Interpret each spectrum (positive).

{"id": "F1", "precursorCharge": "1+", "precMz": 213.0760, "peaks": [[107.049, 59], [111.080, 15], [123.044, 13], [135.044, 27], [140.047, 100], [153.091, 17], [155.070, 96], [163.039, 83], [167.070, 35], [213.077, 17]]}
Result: Losses from the precursor: CH2O2 to 167.070. Likely Danielone, COc1cc(C(=O)CO)cc(OC)c1O (C10H12O5, [M+H]+). RT 1.9 min.
Chance of each structure for C10H12O5 [M+H]+: 0.74 Danielone, COc1cc(C(=O)CO)cc(OC)c1O | 0.26 something else

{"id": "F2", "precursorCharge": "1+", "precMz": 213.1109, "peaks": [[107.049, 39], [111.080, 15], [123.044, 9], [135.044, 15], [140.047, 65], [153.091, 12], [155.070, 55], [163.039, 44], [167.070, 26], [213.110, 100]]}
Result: Losses from the precursor: C2H6O to 167.070. Low-mass fragments fit 155.070 C8H11O3+, 153.091 C9H13O2+, 123.044 C7H7O2+, 111.080 C7H11O+, 107.049 C7H7O+. RT 1.9 min.

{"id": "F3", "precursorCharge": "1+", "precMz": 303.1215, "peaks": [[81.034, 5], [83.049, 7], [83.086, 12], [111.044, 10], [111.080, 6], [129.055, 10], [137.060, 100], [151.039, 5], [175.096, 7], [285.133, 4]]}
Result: Ion formula probably C17H19O5+. A better scan would help confirm this. RT 2.0 min.

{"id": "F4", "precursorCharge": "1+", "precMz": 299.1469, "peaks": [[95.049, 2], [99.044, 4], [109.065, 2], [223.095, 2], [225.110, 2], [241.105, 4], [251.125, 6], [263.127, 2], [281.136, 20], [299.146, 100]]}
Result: Losses from the precursor: H2O to 281.136. Ion formula probably C13H24NaO6+. A better scan would help confirm this. RT 2.0 min.

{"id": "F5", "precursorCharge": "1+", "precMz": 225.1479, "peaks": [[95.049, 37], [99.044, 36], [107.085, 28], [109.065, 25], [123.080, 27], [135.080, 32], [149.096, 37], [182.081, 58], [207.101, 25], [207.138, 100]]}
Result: Losses from the precursor: H2O to 207.138. Likely formula C13H20O3 ([M+H]+, ion C13H21O3+). RT 2.0 min.

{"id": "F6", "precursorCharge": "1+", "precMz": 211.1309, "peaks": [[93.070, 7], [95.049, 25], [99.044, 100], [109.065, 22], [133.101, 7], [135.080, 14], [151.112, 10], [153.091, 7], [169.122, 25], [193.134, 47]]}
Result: Low-mass fragments fit 169.122 C10H17O2+, 153.091 C9H13O2+, 151.112 C10H15O+, 133.101 C10H13+, 109.065 C7H9O+, 99.044 C5H7O2+, 95.049 C6H7O+, 93.070 C7H9+. RT 2.0 min.

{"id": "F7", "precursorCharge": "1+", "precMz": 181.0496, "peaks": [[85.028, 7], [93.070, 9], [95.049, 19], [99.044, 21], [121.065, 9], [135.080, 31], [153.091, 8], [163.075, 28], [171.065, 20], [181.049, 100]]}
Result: Losses from the precursor: C3H2O3 to 95.049. Composition C9H9O4+; not identified further. RT 2.0 min.

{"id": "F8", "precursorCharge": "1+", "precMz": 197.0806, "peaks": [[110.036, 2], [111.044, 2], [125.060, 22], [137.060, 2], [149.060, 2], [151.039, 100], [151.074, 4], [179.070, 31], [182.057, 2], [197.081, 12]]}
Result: Losses from the precursor: H2O to 179.070, C2H6O to 151.039. [M+H]+ of C10H12O4; best candidate, uncertain: beta-Hydroxypropiovanillone, COc1cc(C(=O)CCO)ccc1O. Likely class: Organooxygen compounds. RT 2.1 min.
Chance of each structure for C10H12O4 [M+H]+: 0.59 beta-Hydroxypropiovanillone, COc1cc(C(=O)CCO)ccc1O | 0.03 3-hydroxy-1-(3-hydroxy-4-methoxyphenyl)propan-1-one, COc1ccc(C(=O)CCO)cc1O | 0.38 something else

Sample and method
Study organism: Homo sapiens
Acquired on: Q Exactive
Study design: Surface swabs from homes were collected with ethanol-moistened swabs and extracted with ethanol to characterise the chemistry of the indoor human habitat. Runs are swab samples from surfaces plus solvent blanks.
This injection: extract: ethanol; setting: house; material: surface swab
Study: Homechem LCMS data
MassIVE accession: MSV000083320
